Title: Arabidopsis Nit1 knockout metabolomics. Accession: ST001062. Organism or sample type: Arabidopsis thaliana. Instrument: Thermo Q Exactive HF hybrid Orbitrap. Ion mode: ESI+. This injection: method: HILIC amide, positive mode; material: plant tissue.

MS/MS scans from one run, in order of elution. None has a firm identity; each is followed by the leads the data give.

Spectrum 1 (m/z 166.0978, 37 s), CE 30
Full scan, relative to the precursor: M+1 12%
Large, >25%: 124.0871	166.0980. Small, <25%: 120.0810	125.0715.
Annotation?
Ion C8H12N3O+, likely [M+H]+ of C8H11N3O; structure open. Confidence 0.86.
Peak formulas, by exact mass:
  166.0980 precursor
  125.0715 C6H9N2O+
  124.0871 C6H10N3+

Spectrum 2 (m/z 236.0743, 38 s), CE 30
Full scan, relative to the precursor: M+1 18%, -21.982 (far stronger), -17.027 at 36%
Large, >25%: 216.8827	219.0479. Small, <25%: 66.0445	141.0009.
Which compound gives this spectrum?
[M+NH4]+ of C12H10O2S, probably Diphenylsulfone, O=S(=O)(c1ccccc1)c1ccccc1. Confidence 0.79.
Ranked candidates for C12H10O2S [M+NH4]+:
  Diphenylsulfone, O=S(=O)(c1ccccc1)c1ccccc1 79%
  something else 21%
Peak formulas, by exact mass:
  219.0479 C12H11O2S+
  141.0009 C6H5O2S+

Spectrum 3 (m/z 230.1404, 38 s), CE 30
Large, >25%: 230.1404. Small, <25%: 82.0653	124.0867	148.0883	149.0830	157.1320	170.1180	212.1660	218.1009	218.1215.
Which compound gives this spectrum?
The ion is C12H16N5+. This scan alone may not settle the call.

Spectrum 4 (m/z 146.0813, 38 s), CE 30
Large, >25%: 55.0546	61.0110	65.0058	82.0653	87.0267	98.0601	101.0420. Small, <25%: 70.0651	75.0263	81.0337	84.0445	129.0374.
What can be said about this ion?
[M+H]+ of C6H11NO3; a weak lead is N-Isobutyrylglycine, CC(C)C(=O)NCC(=O)O or something close to it. The spectrum may be mixed.

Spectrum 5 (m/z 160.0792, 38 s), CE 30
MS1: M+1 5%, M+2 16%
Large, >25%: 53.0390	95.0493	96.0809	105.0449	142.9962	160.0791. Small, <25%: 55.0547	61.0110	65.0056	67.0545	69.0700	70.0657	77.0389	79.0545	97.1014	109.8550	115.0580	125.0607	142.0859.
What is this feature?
[M+H]+ of C7H13NOS; a weak lead is 6-methylsulfinylhexanenitrile, C[S+]([O-])CCCCCC#N or something close to it. Confidence 0.51.
Ranked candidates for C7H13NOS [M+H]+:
  6-methylsulfinylhexanenitrile, C[S+]([O-])CCCCCC#N 37%
  6-(methylthio)hexanenitrile oxide, CSCCCCCC#[N+][O-] 7%
  something else 56%
Peak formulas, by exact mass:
  160.0791 precursor
  115.0580 C6H11S+
  96.0809 C6H10N+
  95.0493 C6H7O+
  79.0545 C6H7+
  77.0389 C6H5+
  69.0700 C5H9+
  67.0545 C5H7+
  65.0056 CH5OS+
  61.0110 C2H5S+
  53.0390 C4H5+

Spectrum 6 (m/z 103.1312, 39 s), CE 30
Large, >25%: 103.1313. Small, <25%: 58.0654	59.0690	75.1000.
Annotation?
The ion is C6H16N+. What was isolated is the M+1 isotope of that ion.

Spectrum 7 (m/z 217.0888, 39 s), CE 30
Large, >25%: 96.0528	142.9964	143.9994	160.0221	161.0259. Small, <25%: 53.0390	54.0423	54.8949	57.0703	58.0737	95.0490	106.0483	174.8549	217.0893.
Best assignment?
Probably not a sample metabolite as such: magnesium adduct ion, MgC4H16N3O4Na+. Confidence 0.55.

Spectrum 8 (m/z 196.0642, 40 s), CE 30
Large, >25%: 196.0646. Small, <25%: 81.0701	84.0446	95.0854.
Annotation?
[M+H]+ of C6H13NO4S, probably MES, O=S(=O)(O)CCN1CCOCC1. This scan alone may not settle the call. Confidence 0.88. The spectrum may be mixed.
Ranked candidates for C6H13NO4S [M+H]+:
  MES, O=S(=O)(O)CCN1CCOCC1 88%
  something else 12%
Peak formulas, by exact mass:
  196.0646 precursor
  84.0446 C4H6NO+
  81.0701 C6H9+

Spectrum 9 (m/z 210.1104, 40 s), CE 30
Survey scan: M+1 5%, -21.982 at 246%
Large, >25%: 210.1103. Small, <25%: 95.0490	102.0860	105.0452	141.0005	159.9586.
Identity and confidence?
The ion is C9H17NNaO3+. This ion alone may not settle the call.

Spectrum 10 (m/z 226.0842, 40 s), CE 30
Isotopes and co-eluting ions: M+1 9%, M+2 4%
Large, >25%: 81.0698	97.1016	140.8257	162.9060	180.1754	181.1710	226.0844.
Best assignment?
The ion is C9H17KNO3+. This ion alone may not settle the call.

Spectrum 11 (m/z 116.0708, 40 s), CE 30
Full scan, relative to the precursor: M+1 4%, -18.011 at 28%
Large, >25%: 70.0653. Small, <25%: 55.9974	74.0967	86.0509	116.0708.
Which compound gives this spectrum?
Ion C5H10NO2+, likely [M+H]+ of C5H9NO2; structure open. Confidence 0.85.
Ranked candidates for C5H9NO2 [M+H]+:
  Proline, O=C(O)C1CCCN1 38%
  something else 62%
Peak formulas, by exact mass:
  116.0708 precursor
  70.0653 C4H8N+

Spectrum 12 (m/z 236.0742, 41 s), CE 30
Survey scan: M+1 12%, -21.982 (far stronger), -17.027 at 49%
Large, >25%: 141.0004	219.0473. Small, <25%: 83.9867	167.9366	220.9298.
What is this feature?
Ion formula probably C12H14NO2S+. Confidence 0.62.
Peak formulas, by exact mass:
  219.0473 C12H11O2S+
  141.0004 C6H5O2S+

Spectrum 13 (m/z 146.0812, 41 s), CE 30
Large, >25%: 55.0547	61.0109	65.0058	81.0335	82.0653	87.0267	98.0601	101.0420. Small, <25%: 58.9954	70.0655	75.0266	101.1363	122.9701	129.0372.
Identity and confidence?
[M+H]+ of C6H11NO3; a weak lead is N-Isobutyrylglycine, CC(C)C(=O)NCC(=O)O or something close to it. The spectrum may be mixed.

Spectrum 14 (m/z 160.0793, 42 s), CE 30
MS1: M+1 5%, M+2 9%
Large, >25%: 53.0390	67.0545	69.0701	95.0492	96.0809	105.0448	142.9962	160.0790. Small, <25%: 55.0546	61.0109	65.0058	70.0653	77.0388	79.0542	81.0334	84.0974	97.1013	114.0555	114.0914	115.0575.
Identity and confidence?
[M+H]+ of C7H13NOS; a weak lead is 6-methylsulfinylhexanenitrile, C[S+]([O-])CCCCCC#N or something close to it. Confidence 0.51.
Ranked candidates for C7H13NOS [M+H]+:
  6-methylsulfinylhexanenitrile, C[S+]([O-])CCCCCC#N 37%
  6-(methylthio)hexanenitrile oxide, CSCCCCCC#[N+][O-] 7%
  something else 56%
Peak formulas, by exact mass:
  160.0790 precursor
  115.0575 C6H11S+
  97.1013 C7H13+
  96.0809 C6H10N+
  95.0492 C6H7O+
  79.0542 C6H7+
  77.0388 C6H5+
  69.0701 C5H9+
  67.0545 C5H7+
  65.0058 CH5OS+
  61.0109 C2H5S+
  55.0546 C4H7+
  53.0390 C4H5+

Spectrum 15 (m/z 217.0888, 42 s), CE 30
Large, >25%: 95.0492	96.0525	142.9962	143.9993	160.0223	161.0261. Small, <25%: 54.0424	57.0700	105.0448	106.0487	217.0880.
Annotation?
Probably not a sample metabolite as such: magnesium adduct ion, MgC4H16N3O4Na+. Confidence 0.55.
